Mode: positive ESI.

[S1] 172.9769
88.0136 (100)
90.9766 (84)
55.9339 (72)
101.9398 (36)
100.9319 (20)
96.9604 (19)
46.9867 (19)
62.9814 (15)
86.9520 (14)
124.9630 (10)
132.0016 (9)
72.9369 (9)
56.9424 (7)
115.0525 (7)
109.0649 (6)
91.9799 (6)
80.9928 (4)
Likely inorganic or metal-containing ion. (p = 0.80). Elutes at 3.8 min.

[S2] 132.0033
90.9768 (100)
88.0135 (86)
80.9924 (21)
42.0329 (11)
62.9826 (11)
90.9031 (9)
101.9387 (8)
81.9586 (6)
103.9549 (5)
Likely salt cluster ion: C3H4NO2Na2+. This scan alone may not settle the call. (p = 0.95). Elutes at 3.8 min.

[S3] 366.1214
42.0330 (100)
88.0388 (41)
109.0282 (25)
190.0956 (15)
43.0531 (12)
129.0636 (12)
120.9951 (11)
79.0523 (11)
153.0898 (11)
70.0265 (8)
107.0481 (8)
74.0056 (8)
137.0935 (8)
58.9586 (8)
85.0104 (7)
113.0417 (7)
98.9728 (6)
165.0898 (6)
Fragments with one fitting formula: 88.0388 C3H6NO2+, 43.0531 C3H7+, 42.0330 C2H4N+. Elutes at 3.7 min.

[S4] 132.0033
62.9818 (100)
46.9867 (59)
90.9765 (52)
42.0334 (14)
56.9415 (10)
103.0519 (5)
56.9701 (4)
Likely inorganic or metal-containing ion. (p = 0.80). Elutes at 3.8 min.

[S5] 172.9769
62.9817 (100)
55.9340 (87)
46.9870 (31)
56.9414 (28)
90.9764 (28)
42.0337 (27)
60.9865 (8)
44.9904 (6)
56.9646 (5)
Likely inorganic or metal-containing ion. (p = 0.80). Elutes at 3.8 min.

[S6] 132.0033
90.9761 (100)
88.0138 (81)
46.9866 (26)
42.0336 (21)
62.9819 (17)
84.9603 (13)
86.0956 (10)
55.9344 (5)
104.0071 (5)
Likely salt cluster ion: C3H4NO2Na2+. This scan alone may not settle the call. (p = 0.95). Elutes at 3.8 min.

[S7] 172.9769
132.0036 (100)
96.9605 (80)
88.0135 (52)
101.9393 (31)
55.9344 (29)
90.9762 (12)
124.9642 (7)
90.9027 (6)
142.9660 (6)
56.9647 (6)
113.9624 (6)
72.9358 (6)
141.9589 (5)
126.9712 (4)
Likely inorganic or metal-containing ion. (p = 0.80). Elutes at 3.7 min.

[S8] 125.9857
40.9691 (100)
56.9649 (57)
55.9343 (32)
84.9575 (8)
Likely inorganic or metal-containing ion. (p = 0.80). Elutes at 3.8 min.

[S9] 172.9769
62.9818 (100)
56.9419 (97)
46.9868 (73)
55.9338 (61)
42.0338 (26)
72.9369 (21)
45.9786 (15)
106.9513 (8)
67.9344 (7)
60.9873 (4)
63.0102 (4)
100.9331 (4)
Likely inorganic or metal-containing ion. (p = 0.80). Elutes at 3.8 min.

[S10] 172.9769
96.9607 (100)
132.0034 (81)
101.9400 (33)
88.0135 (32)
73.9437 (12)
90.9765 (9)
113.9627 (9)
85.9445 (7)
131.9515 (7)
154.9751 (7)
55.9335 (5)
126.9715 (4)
Likely inorganic or metal-containing ion. (p = 0.80). Elutes at 3.8 min.

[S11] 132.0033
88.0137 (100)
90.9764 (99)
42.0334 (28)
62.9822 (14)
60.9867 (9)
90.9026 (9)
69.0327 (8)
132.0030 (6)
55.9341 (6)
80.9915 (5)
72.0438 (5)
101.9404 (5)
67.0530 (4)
Likely salt cluster ion: C3H4NO2Na2+. This scan alone may not settle the call. (p = 0.95). Elutes at 3.7 min.

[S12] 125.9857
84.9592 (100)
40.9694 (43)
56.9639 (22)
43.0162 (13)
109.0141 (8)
Likely inorganic or metal-containing ion. (p = 0.80). Elutes at 3.7 min.

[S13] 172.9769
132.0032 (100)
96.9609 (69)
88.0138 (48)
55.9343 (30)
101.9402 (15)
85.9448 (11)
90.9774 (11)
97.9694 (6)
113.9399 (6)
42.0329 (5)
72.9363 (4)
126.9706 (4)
Likely inorganic or metal-containing ion. (p = 0.80). Elutes at 3.8 min.

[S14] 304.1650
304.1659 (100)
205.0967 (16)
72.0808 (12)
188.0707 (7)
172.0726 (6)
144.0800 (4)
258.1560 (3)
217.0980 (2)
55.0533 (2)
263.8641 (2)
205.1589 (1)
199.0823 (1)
Likely Val-trp, CC(C)C(N)C(=O)NC(Cc1c[nH]c2ccccc12)C(=O)O or a close isomer (C16H21N3O3, [M+H]+). Likely class: Carboxylic acids and derivatives. (p = 0.83). Elutes at 3.7 min.
Possible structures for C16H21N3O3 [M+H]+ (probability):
- 83% Val-trp, CC(C)C(N)C(=O)NC(Cc1c[nH]c2ccccc12)C(=O)O
- 17% not listed
Peak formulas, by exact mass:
- 304.1659 C16H22N3O3+ precursor
- 217.0980 C12H13N2O2+ (C4H9NO lost)
- 205.1589 C14H21O+ (C2HN3O2 lost)
- 205.0967 C11H13N2O2+ (C5H9NO lost)
- 188.0707 C11H10NO2+
- 172.0726 C6H10N3O3+
- 144.0800 C10H10N+
- 72.0808 C4H10N+
- 55.0533 C4H7+

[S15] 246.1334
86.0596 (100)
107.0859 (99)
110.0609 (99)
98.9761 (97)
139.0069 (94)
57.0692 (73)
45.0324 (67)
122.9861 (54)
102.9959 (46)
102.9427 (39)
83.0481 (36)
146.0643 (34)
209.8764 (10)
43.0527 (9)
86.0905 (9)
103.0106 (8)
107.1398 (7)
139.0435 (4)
Tentative composition C11H20NO5+. (p = 0.55). Elutes at 3.7 min.
Possible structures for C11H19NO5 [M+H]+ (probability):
- 10% COC(=O)C1CC(O)CN1C(=O)OC(C)(C)C
- 90% not listed
Peak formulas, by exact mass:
- 110.0609 C6H8NO+
- 107.0859 C8H11+
- 86.0596 C4H8NO+
- 83.0481 C5H7O+
- 57.0692 C4H9+
- 45.0324 C2H5O+

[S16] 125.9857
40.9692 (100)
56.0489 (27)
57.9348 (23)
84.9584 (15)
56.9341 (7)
Likely inorganic or metal-containing ion. (p = 0.80). Elutes at 3.8 min.

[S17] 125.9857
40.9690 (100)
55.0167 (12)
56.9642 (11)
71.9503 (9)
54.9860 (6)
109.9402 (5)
Likely inorganic or metal-containing ion. (p = 0.80). Elutes at 3.7 min.

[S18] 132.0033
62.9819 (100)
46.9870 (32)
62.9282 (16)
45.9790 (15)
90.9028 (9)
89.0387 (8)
Likely inorganic or metal-containing ion. (p = 0.80). Elutes at 3.7 min.

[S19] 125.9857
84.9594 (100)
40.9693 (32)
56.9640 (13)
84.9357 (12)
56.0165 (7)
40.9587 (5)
Likely inorganic or metal-containing ion. (p = 0.80). Elutes at 3.8 min.

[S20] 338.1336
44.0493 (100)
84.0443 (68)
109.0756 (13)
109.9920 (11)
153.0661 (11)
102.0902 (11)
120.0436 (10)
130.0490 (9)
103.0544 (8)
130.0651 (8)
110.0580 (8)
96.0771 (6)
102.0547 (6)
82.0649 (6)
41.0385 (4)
Ion C15H20N3O6+, likely [M+H]+ of C15H19N3O6; structure open. Likely class: Carboxylic acids and derivatives. This scan alone may not settle the call. (p = 0.92). Elutes at 3.7 min.
Peak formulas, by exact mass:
- 153.0661 C7H9N2O2+
- 130.0651 C9H8N+
- 130.0490 C5H8NO3+
- 120.0436 C7H6NO+
- 109.0756 C6H9N2+
- 103.0544 C8H7+
- 102.0902 C5H12NO+
- 102.0547 C4H8NO2+
- 84.0443 C4H6NO+
- 82.0649 C5H8N+
- 44.0493 C2H6N+
- 41.0385 C3H5+

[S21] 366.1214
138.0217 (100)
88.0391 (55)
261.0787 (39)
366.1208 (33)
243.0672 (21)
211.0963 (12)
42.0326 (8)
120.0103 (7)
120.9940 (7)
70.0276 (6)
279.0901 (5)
Fragments with one fitting formula: 88.0391 C3H6NO2+, 70.0276 C3H4NO+, 42.0326 C2H4N+. Tentative formulas, best first: C14H24NO8S+, score 0.37. Elutes at 3.7 min.

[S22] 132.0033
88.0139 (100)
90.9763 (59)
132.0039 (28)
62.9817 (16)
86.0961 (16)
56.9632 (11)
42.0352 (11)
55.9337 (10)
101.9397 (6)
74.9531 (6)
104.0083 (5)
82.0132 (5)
Likely salt cluster ion: C3H4NO2Na2+. This scan alone may not settle the call. (p = 0.95). Elutes at 3.8 min.

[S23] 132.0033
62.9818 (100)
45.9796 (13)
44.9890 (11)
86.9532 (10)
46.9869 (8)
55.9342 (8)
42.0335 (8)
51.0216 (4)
Likely inorganic or metal-containing ion. (p = 0.80). Elutes at 3.8 min.

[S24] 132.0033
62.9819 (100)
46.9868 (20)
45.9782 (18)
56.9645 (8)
Likely inorganic or metal-containing ion. (p = 0.80). Elutes at 3.8 min.

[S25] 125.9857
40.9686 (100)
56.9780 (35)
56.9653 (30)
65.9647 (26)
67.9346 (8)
Likely inorganic or metal-containing ion. (p = 0.80). Elutes at 3.7 min.

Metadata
Organism or sample type: Aspergillus section Flavi
Acquired on: Agilent Quadrupole Time-of-Flight LC/MS
Extract: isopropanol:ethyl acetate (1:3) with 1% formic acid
Time: 7 days
Medium: Czapek yeast agar (CYA)
Material: agar culture plugs
Dataset: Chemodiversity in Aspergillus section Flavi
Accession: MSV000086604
